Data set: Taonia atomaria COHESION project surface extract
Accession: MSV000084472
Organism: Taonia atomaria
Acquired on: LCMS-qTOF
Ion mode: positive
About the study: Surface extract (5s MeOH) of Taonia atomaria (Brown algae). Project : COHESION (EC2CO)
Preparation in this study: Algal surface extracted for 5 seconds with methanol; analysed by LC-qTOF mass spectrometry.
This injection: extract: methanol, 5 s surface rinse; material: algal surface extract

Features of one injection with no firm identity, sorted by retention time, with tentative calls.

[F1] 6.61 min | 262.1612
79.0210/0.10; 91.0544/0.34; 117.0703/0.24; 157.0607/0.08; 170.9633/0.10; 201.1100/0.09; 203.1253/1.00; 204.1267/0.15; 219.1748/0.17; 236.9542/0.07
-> Low-mass fragments fit 117.0703 C9H9+, 91.0544 C7H7+. Formula: undetermined. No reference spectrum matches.

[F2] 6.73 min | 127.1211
46.0653/0.06 = C2H8N+ loss of C5H7N; 57.0699/0.45 = C4H9+ loss of C3H6N2; 72.0810/1.00 = C4H10N+ loss of C3H5N; 82.0650/0.11 = C5H8N+ loss of C2H7N; 94.0125/0.07; 96.0094/0.05; 97.0080/0.09; 99.0923/0.09 = C5H11N2+ loss of C2H4; 109.0662/0.04; 127.1235/0.25 = precursor
-> Ion formula probably C7H15N2+.
Chance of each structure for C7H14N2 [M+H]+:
  0.07 CCN=C=NCC(C)C (in silico)
  0.05 N'-butyl-N-ethylmethanediimine, CCCCN=C=NCC
  0.88 none of these

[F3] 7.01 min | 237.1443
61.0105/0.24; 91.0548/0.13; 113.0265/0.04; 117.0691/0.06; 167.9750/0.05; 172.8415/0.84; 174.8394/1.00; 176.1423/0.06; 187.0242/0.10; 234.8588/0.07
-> Low-mass fragments fit 91.0548 C7H7+. Formula: undetermined. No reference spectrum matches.

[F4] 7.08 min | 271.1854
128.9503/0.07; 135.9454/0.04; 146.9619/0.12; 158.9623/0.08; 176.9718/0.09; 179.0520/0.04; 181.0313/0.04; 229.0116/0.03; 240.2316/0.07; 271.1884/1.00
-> Formula: undetermined. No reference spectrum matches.

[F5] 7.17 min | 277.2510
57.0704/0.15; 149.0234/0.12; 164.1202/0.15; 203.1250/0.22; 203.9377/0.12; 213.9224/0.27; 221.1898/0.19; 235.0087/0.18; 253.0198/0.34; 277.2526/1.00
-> Mass differences fit C4H8 to 221.1898. Low-mass fragments fit 57.0704 C4H9+. Formula: undetermined. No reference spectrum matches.

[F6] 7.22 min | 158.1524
46.0296/0.21 = CH4NO+; 57.0700/0.99 = C4H9+; 70.0660/0.12 = C4H8N+ loss of C5H12O; 83.0594/0.09; 102.1272/1.00 = C6H16N+ loss of C3H4O; 110.0708/0.12; 115.0553/0.11; 121.0299/0.07; 126.9684/0.09; 130.9819/0.10
-> Likely formula C9H19NO ([M+H]+, ion C9H20NO+).

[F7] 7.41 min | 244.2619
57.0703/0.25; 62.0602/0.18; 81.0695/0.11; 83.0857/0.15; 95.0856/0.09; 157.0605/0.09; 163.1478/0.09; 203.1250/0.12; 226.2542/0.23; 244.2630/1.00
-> Ion formula probably C15H34NO+.

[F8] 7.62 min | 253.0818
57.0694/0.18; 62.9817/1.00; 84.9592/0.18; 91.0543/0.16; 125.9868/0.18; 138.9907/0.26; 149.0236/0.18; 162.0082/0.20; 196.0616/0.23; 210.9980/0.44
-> Ion formula C14H14NaO3+; adduct and structure open. This ion alone may not settle the call. Some main peaks are unassigned, so the spectrum may be mixed.

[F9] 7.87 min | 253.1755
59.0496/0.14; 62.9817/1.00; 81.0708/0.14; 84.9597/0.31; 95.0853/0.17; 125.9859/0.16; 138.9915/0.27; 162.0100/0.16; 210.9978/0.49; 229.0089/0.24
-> Low-mass fragments fit 81.0708 C6H9+, 59.0496 C3H7O+. Formula: undetermined. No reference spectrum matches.

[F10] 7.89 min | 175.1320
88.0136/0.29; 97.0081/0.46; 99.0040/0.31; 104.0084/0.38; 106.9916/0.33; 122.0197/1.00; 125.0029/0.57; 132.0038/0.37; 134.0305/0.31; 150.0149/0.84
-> Ion formula probably C9H19O3+. The call may need more than this one scan. Some main peaks are unassigned, so the spectrum may be mixed.

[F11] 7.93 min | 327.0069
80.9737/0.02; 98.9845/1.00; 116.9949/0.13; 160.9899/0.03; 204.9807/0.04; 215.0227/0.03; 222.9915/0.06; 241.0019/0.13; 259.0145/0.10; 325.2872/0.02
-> Ion formula probably C9H19Cl3O4P+.

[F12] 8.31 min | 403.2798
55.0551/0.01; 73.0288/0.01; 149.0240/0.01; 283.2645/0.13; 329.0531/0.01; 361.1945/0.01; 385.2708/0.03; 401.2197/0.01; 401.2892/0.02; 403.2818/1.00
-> Mass differences fit H2O to 385.2708. Formula candidates: C25H39O4+ (38% of fragment height); C20H39N2O6+ (57% of fragment height). Assuming C25H39O4+: main product ions: 283.2645 C18H35O2+, 149.0240 C8H5O3+, 73.0288 C3H5O2+, 55.0551 C4H7+. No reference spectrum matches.

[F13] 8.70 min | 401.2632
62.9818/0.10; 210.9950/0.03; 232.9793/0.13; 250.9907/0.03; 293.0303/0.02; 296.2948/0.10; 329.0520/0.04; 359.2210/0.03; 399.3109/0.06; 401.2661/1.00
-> Formula: undetermined. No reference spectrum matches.

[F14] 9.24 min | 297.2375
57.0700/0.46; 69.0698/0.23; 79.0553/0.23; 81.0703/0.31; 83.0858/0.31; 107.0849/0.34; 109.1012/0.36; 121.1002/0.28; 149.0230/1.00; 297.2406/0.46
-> Low-mass fragments fit 109.1012 C8H13+, 83.0858 C6H11+, 81.0703 C6H9+, 69.0698 C5H9+, 57.0700 C4H9+. Formula: undetermined. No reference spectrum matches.

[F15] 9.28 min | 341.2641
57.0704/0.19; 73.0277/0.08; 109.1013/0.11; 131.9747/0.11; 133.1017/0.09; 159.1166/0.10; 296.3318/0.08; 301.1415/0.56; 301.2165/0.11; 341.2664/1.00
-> Low-mass fragments fit 133.1017 C10H13+, 109.1013 C8H13+, 73.0277 C3H5O2+, 57.0704 C4H9+. Formula: undetermined. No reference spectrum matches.

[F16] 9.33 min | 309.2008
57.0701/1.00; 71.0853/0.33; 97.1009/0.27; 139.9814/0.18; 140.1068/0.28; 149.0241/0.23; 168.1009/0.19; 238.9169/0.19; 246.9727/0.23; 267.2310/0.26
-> Low-mass fragments fit 97.1009 C7H13+, 71.0853 C5H11+, 57.0701 C4H9+. Formula candidates: C13H29N2O6+ (67% of fragment height). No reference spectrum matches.

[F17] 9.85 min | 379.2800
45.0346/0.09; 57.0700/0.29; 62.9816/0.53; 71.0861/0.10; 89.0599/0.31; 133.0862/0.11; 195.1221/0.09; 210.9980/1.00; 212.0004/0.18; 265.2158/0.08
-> Ion formula probably C21H40NaO4+. This ion alone may not settle the call. Some main peaks are unassigned, so the spectrum may be mixed.

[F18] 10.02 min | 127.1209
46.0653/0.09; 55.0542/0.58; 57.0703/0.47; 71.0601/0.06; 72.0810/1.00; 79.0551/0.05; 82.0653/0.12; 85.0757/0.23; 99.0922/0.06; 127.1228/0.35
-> Mass differences fit C3H6 to 85.0757. Low-mass fragments fit 85.0757 C4H9N2+, 71.0601 C3H7N2+, 46.0653 C2H8N+. Formula: undetermined. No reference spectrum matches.

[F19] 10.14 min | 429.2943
57.0697/0.10 = C4H9+; 81.0698/0.11 = C6H9+; 83.0849/0.18 = C6H11+; 91.0541/0.14 = C7H7+; 95.0861/0.11 = C7H11+; 97.1009/0.20 = C7H13+; 109.1012/0.15 = C8H13+; 111.1175/0.11 = C8H15+; 319.3004/0.28 = C22H39O+; 429.2991/1.00 = precursor
-> Ion formula probably C25H42NaO4+. This ion alone may not settle the call.

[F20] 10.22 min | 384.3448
57.0701/0.65 = C4H9+; 69.0700/0.64 = C5H9+; 81.0697/0.48 = C6H9+; 83.0857/0.76 = C6H11+; 95.0857/0.58 = C7H11+; 97.1013/0.74 = C7H13+; 111.1166/0.35 = C8H15+; 323.2945/0.36 = C21H39O2+ loss of C2H7NO; 338.3419/0.83 = C22H44NO+ loss of CH2O2; 345.2763/1.00
-> Likely formula C23H45NO3 ([M+H]+, ion C23H46NO3+).
Chance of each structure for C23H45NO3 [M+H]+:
  0.14 23-amino-23-oxotricosanoic acid, NC(=O)CCCCCCCCCCCCCCCCCCCCCC(=O)O
  0.86 none of these

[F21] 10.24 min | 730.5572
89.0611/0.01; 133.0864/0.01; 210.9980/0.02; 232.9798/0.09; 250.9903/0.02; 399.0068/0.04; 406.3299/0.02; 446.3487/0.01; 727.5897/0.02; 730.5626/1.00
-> Low-mass fragments fit 133.0864 C6H13O3+. Formula: undetermined. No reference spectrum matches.

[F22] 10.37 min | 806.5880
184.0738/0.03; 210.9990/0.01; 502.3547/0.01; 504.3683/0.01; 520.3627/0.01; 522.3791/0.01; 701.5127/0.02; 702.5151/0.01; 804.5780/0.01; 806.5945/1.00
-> Formula: undetermined. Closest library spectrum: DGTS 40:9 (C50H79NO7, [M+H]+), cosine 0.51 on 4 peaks; too weak to name it.

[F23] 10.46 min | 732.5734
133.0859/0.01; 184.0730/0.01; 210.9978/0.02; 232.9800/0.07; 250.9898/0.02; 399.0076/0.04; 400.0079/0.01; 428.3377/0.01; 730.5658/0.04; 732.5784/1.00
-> Formula: undetermined. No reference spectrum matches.

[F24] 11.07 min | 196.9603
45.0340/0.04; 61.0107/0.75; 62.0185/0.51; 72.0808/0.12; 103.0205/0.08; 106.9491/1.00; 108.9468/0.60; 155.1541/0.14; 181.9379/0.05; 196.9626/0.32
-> Formula: undetermined. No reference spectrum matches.

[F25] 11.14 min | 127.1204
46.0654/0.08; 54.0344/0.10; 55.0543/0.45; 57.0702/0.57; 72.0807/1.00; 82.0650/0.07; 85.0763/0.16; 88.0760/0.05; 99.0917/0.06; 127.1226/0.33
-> Low-mass fragments fit 46.0654 C2H8N+. Formula: undetermined. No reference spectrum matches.

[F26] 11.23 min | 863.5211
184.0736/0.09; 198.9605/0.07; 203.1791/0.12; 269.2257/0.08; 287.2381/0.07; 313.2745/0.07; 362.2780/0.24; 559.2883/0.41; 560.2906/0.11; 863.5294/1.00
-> Formula: undetermined. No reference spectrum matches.

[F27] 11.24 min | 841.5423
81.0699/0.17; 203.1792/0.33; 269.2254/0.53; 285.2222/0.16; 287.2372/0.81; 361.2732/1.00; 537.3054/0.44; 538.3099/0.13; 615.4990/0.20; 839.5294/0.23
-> Low-mass fragments fit 81.0699 C6H9+. Formula: undetermined. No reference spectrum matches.

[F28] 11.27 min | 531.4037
57.0700/0.44 = C4H9+; 71.0858/0.31 = C5H11+; 73.0280/0.29 = C3H5O2+; 77.0050/0.07 = C2H5OS+; 85.1011/0.26 = C6H13+; 97.1008/0.06 = C7H13+; 105.0005/1.00 = C3H5O2S+; 123.0107/0.21 = C3H7O3S+; 133.0859/0.05; 345.2087/0.05 = C18H33O4S+
-> [M+H]+ of C30H58O5S; probably CCCCCCCCCCCCOC(=O)CCSCCC(=O)OCCCCCCC(O)CCCCC or a near isomer.
Chance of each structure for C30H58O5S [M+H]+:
  0.30 Didodecyl 3,3'-sulphinylbispropionate, CCCCCCCCCCCCOC(=O)CC[S+]([O-])CCC(=O)OCCCCCCCCCCCC
  0.05 CCCCCCCCCCCCOC(=O)CCSCCC(=O)OCCCCCCC(O)CCCCC
  0.04 CCCCCCCCCCCCOC(=O)CCSCC(O)C(=O)OCCCCCCCCCCCC
  0.03 CC(C)CCCCCCCCCOC(=O)CC[S+]([O-])CCC(=O)OCCCCCCCCCC(C)C (in silico)
  0.03 CCCCCCCCCCCCOC(=O)CCSCCC(=O)OCCCCCCCCCCCCO (in silico)
  0.55 none of these

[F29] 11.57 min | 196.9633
46.9956/0.06 = CH3S+; 61.0108/0.97 = C2H5S+; 62.0186/0.55; 72.0808/0.08; 103.0219/0.07 = C4H7OS+ loss of CH3Br; 106.9491/1.00 = C2H4Br+ loss of C3H6OS; 108.9473/0.56; 155.1544/0.11; 181.9390/0.05; 196.9628/0.42 = precursor
-> Ion formula probably C5H10BrOS+.
Chance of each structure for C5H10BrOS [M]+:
  0.05 C[S+](C)CC(=O)CBr (in silico)
  0.04 CC(Br)C(=O)[S+](C)C (in silico)
  0.03 CC(=O)C(Br)[S+](C)C (in silico)
  0.88 none of these

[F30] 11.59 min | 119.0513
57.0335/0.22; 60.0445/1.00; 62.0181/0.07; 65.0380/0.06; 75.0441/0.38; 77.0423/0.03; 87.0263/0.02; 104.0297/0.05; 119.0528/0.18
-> Ion formula probably C5H11OS+. Some main peaks are unassigned, so the spectrum may be mixed.

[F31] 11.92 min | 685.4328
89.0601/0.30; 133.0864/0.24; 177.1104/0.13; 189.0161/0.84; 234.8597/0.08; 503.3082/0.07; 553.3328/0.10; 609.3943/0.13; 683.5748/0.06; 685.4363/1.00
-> Ion formula probably C42H63NaO4P+. This ion alone may not settle the call.

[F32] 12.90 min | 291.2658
57.0701/0.17 = C4H9+; 123.0802/0.05 = C8H11O+; 137.0961/0.32 = C9H13O+; 138.0997/0.04; 150.1040/0.04 = C10H14O+•; 151.1118/0.05 = C10H15O+; 164.1198/0.04 = C11H16O+•; 235.2058/0.07 = C16H27O+ loss of C4H8; 289.2522/0.04; 291.2685/1.00 = precursor
-> Ion formula probably C20H35O+.

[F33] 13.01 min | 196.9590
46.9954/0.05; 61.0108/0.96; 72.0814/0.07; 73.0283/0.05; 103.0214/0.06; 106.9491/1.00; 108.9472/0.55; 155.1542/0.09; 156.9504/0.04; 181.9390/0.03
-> Formula: undetermined. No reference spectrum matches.

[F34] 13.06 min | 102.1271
46.0657/0.22 = C2H8N+ loss of C4H8; 55.0544/0.11 = C4H7+ loss of C2H9N; 57.0700/0.43 = C4H9+ loss of C2H7N; 59.0609/0.66; 60.0443/0.17; 60.0813/0.09 = C3H10N+ loss of C3H6; 61.0477/0.04; 74.0963/0.31 = C4H12N+ loss of C2H4; 100.1130/0.13; 102.1282/1.00 = precursor
-> Likely formula C6H15N ([M+H]+, ion C6H16N+). Likely class: Organonitrogen compounds.
Chance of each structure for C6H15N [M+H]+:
  0.36 N,N-dimethylbutylamine, CCCCN(C)C
  0.11 Triethylamine, CCN(CC)CC
  0.04 hexylamine, CCCCCCN
  0.49 none of these
